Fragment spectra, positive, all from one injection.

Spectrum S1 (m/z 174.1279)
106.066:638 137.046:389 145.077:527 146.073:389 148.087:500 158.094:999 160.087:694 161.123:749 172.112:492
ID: The ion is C12H16N+. A better scan would help confirm this. Some main peaks are unassigned, so the spectrum may be mixed. The spectrum may be mixed. Retention 602 s. CE 15.

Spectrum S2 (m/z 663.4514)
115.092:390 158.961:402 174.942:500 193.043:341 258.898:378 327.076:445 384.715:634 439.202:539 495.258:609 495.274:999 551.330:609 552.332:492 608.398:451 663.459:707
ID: The ion is C42H64O4P+. A better scan would help confirm this. Some main peaks are unassigned, so the spectrum may be mixed. Retention 686 s. CE 15.

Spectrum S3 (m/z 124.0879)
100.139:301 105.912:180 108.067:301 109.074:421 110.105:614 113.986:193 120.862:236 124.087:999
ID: The ion is C6H10N3+. A better scan would help confirm this. Retention 731 s. CE 15.

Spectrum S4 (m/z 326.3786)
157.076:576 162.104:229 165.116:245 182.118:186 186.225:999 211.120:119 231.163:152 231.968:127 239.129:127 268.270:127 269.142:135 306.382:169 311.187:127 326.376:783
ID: Ion formula probably C22H48N+. Some main peaks are unassigned, so the spectrum may be mixed. The spectrum may be mixed. Retention 732 s. CE 15.

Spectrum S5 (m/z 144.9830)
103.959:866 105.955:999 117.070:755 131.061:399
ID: Likely inorganic or metal-containing ion. Confidence 0.80. Retention 768 s. CE 15.

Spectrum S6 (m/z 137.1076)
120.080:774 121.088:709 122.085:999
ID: Ion C8H13N2+, likely [M+H]+ of C8H12N2; structure open. Confidence 0.73. The spectrum may be mixed. Retention 774 s. CE 15.
Assigned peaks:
120.080 C8H10N+

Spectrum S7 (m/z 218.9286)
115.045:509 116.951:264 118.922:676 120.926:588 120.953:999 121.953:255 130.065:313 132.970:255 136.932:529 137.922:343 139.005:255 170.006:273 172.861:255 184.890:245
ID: No confident match or formula. Retention 823 s. CE 15.

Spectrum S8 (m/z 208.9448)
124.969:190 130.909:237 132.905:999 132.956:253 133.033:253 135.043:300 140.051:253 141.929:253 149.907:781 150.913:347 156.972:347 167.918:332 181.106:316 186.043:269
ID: Likely inorganic or metal-containing ion. A better scan would help confirm this. Confidence 0.78. Retention 897 s. CE 15.

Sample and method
Instrument: Waters SYNAPT G2-S
